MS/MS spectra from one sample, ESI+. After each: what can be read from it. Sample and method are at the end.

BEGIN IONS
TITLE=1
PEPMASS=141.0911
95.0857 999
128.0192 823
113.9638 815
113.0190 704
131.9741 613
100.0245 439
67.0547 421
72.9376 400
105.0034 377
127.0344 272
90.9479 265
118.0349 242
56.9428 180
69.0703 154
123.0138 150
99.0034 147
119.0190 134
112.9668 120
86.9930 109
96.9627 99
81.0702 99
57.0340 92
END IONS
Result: C8H13O2+; most likely C8H12O2 as [M+H]+. No structure assigned. Much of the strong signal is not assigned to this ion. Elutes at 19.2 min.

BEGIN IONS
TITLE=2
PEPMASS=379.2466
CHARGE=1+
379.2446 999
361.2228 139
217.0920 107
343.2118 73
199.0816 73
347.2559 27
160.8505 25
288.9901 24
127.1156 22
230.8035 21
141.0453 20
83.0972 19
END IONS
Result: Best ion formula, uncertain: C20H36NaO5+. This ion alone may not settle the call. Elutes at 19.2 min.

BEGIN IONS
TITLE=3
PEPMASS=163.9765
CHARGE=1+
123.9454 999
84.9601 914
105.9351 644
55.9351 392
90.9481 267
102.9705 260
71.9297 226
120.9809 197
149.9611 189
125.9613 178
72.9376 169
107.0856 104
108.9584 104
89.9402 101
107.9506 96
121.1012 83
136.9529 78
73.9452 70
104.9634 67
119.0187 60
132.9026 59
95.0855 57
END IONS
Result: Likely inorganic or metal-containing ion. Estimated probability 0.80. Elutes at 19.2 min.

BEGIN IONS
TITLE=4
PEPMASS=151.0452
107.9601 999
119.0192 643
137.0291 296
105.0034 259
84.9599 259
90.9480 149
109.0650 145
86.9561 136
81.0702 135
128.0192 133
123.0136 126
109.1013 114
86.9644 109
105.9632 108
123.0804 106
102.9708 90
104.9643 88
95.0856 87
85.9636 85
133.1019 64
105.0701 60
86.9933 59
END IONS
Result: Neutral losses: C2H4 to 123.0136, CH4O to 119.0192, C2H6O to 105.0034. Fragments with one fitting formula: 105.0701 C8H9+. No confident formula. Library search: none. Elutes at 19.3 min.

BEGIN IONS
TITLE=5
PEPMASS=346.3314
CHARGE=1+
346.3312 999 C20H44NO3+ precursor
284.2945 153 C18H38NO+
285.2962 19
88.0758 11 C4H10NO+
328.3218 10 C20H42NO2+
102.0916 7 C5H12NO+
END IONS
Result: [M+H]+ of C20H43NO3; a weak lead is 2-[2-(2-hydroxyethoxy)ethyl-tetradecylamino]ethanol, CCCCCCCCCCCCCCN(CCO)CCOCCO or something close to it. Estimated probability 0.65. Elutes at 19.3 min.
Ranked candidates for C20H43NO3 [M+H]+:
2-[2-(2-hydroxyethoxy)ethyl-tetradecylamino]ethanol, CCCCCCCCCCCCCCN(CCO)CCOCCO: 65%
other: 35%

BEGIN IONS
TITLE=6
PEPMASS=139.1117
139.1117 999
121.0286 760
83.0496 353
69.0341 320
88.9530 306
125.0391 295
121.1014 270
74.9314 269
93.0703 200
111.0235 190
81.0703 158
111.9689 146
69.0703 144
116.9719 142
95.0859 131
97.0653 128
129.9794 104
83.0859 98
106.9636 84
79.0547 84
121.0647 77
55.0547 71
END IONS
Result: Composition C9H15O+; not identified further. Elutes at 19.3 min.

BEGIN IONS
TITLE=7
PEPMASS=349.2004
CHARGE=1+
165.1273 999 C11H17O+
95.0493 179 C6H7O+
331.1556 130
166.1306 80
141.1270 67 C9H17O+
171.1195 65
99.0805 61 C6H11O+
179.1065 38
67.0546 38
71.0861 34
151.1113 33
81.0700 32
95.0855 29
332.1627 27
257.1897 26
79.0546 25
147.1168 25
93.0703 22
119.0850 21
91.0543 20
END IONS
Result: C20H29O5+; most likely C20H28O5 as [M+H]+. No structure assigned. Estimated probability 0.76. Elutes at 19.4 min.

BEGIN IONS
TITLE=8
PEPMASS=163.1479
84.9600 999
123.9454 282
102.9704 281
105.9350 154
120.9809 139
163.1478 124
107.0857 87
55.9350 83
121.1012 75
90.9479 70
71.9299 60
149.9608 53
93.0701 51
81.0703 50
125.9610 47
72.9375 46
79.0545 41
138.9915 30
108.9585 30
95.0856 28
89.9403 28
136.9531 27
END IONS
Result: Composition C12H19+; not identified further. This scan alone may not settle the call. Much of the strong signal is not assigned to this ion. Elutes at 19.4 min.

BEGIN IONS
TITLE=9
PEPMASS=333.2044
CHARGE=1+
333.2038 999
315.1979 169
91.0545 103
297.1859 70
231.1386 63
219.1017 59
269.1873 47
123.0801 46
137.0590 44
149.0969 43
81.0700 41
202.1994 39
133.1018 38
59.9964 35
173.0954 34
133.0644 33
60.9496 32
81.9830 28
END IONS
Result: Fragments with one fitting formula: 149.0969 C10H13O+, 133.1018 C10H13+, 91.0545 C7H7+, 81.0700 C6H9+. Possible markers: 91.0545 (benzyl or tropylium). No confident formula. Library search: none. Elutes at 19.4 min.

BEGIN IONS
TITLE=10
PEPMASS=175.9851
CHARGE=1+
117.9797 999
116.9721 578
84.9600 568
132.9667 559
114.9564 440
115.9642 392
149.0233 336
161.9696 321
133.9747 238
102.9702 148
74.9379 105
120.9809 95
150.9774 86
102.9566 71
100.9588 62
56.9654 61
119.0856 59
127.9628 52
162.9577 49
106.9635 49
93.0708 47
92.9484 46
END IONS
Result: Likely inorganic or metal-containing ion. Estimated probability 0.80. Elutes at 19.4 min.

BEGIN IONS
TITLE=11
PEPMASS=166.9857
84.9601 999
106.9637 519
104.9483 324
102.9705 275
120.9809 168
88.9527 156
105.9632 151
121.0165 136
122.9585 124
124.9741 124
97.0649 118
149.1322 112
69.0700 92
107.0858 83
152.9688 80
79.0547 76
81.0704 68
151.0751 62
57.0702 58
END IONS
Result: Likely inorganic or metal-containing ion. Estimated probability 0.80. Elutes at 19.5 min.

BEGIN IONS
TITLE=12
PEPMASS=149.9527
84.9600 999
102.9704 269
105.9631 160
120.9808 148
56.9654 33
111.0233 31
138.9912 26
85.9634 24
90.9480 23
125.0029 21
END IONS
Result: Likely inorganic or metal-containing ion. Estimated probability 0.80. Elutes at 19.5 min.

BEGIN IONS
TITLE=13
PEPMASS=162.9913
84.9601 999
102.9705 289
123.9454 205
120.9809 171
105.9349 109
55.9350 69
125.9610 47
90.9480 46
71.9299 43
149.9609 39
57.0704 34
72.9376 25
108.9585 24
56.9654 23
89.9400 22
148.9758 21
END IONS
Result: Likely inorganic or metal-containing ion. Estimated probability 0.80. Elutes at 19.5 min.

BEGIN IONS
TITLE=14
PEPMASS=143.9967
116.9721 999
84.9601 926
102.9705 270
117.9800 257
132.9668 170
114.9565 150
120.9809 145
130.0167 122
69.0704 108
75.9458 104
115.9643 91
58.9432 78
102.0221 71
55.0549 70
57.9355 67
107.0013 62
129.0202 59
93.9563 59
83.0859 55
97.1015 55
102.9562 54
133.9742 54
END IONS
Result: Likely inorganic or metal-containing ion. Estimated probability 0.80. Elutes at 19.5 min.

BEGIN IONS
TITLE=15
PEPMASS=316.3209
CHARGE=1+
316.3208 999 C19H42NO2+ precursor
106.0864 120 C4H12NO2+
71.0860 40 C5H11+
88.0760 35 C4H10NO+
99.0805 26 C6H11O+
299.2007 25
151.1117 21
201.1273 11
177.1276 10
70.0654 10 C4H8N+
261.1096 10
117.0700 9
85.1015 9 C6H13+
161.0962 9
81.0702 9 C6H9+
91.0546 8
185.0960 8
105.0699 7
215.1429 7
183.1168 7
123.0806 6
79.0776 6
END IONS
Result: Best ion formula, uncertain: C19H42NO2+. Estimated probability 0.84. Elutes at 19.6 min.
Ranked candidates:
FA 19:0, CCCCCCCCCCCCCCCCCCC(=O)O as [M+NH4]+: 30%
Methyl stearate, CCCCCCCCCCCCCCCCCC(=O)OC as [M+NH4]+: 17%
2-[2-hydroxyethyl(pentadecyl)amino]ethanol, CCCCCCCCCCCCCCCN(CCO)CCO as [M+H]+: 13%
other: 40%

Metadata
Species: Pavona decussata
Acquired on: ThermoTM Q-ExactiveTM mass spectrometer
Preparation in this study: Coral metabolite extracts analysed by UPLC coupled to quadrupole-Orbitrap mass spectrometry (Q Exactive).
Material: coral
Title: Metabolomics of thermal stress-induced coral blenching
